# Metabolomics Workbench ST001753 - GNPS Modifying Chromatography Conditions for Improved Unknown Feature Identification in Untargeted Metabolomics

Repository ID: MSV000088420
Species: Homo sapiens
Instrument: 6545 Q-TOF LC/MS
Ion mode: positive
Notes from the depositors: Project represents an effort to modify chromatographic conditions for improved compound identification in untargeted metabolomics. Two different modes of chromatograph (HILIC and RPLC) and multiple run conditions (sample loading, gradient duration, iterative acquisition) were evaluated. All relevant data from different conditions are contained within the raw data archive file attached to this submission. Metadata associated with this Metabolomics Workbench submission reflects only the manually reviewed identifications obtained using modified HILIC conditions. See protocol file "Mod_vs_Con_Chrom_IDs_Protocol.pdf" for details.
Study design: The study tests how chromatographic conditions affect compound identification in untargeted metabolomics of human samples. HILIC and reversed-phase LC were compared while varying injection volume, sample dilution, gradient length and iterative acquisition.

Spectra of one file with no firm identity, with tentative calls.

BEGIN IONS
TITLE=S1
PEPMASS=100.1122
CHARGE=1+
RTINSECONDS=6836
41.0383 25 C3H5+ loss of C3H9N
44.0497 92 C2H6N+ loss of C4H8
45.0342 13
54.0338 7
55.0540 100 C4H7+ loss of C2H7N
55.9348 10
57.0590 14
58.0284 100
69.0320 13
71.9287 58
72.0809 59 C4H10N+ loss of C2H4
72.9370 48
82.0697 5
83.0856 36 C6H11+ loss of NH3
98.0598 13
100.1119 67 C6H14N+ (precursor)
END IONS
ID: Ion C6H14N+, likely [M+H]+ of C6H13N; structure open. Confidence 0.96.
Possible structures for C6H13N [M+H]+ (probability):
  0.13 CC1CCCCN1
  0.06 Cyclohexylamine, NC1CCCCC1
  0.03 2,5-dimethylpyrrolidine, CC1CCC(C)N1
  0.78 other

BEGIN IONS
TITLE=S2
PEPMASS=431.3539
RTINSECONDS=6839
43.0551 13 C3H7+
55.0540 8 C4H7+
57.0702 25 C4H9+
69.0352 9
71.0854 34 C5H11+
83.0851 7 C6H11+
85.1012 20 C6H13+
97.0997 12
119.0841 17
149.0238 9 C8H5O3+
151.0738 38
165.0895 15 C10H13O2+
166.0945 11
167.0698 100 C9H11O3+
168.0725 8
177.1211 7
179.0669 8
181.0851 11 C10H13O3+
195.0988 8
207.0998 13 C12H15O3+
207.1303 10
216.1444 7
217.1224 9 C14H17O2+
220.1382 8
221.1189 12
229.1886 8
347.2529 7
431.3499 47 C28H47O3+ (precursor)
END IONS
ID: Ion formula C28H47O3+; adduct and structure open. A better scan would help confirm this. Confidence 0.93.
Possible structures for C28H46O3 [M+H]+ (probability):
  0.21 CC(=CCC1=C(O)C(C)=C(C)C(=O)C1=O)CCCC(C)CCCC(C)CCCC(C)C
  0.15 CC1=C(C)C2=C(CCC(C)(CCCC(C)CCCC(C)CCCC(C)C)O2)C(=O)C1=O
  0.64 other

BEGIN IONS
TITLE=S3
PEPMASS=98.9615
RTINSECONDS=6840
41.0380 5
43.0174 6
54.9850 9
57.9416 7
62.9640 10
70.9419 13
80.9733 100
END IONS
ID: Likely inorganic or metal-containing ion. Confidence 0.80.

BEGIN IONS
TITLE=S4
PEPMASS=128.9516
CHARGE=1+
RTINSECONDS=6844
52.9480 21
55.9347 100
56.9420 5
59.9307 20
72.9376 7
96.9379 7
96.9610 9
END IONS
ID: Likely inorganic or metal-containing ion. Confidence 0.80.

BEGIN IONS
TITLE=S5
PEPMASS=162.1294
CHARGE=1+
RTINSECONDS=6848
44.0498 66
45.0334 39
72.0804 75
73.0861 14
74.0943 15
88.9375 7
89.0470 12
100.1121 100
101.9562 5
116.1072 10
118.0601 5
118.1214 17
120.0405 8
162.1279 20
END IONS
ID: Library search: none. No formula scored well. Small ions: 100.1121 C6H14N+, 72.0804 C4H10N+, 44.0498 C2H6N+.

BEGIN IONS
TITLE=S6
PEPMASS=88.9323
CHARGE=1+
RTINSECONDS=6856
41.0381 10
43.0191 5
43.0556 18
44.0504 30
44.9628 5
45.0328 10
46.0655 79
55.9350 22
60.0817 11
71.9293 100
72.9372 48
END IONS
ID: Reads as iron adduct ion (FeHO2+). Confidence 0.97.

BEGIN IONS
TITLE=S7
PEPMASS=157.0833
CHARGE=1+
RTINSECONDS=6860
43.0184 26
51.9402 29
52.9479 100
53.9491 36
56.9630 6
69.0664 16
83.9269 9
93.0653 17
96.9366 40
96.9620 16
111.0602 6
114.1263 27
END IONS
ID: Likely inorganic or metal-containing ion. A better scan would help confirm this. Confidence 0.78.

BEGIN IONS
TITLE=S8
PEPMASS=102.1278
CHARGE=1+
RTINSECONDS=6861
41.0380 8 C3H5+ loss of C3H11N
44.0487 11 C2H6N+ loss of C4H10
46.0287 9
46.0654 49 C2H8N+ loss of C4H8
52.0297 7
57.0706 9 C4H9+ loss of C2H7N
58.0656 100 C3H8N+ loss of C3H8
72.0810 10 C4H10N+ loss of C2H6
72.9364 9
73.9367 7
74.0961 75 C4H12N+ loss of C2H4
84.9376 5
102.1274 61 C6H16N+ (precursor)
END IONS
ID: [M+H]+ of C6H15N, probably Triethylamine, CCN(CC)CC. Confidence 0.80.
Possible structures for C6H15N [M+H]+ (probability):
  0.80 Triethylamine, CCN(CC)CC
  0.20 other
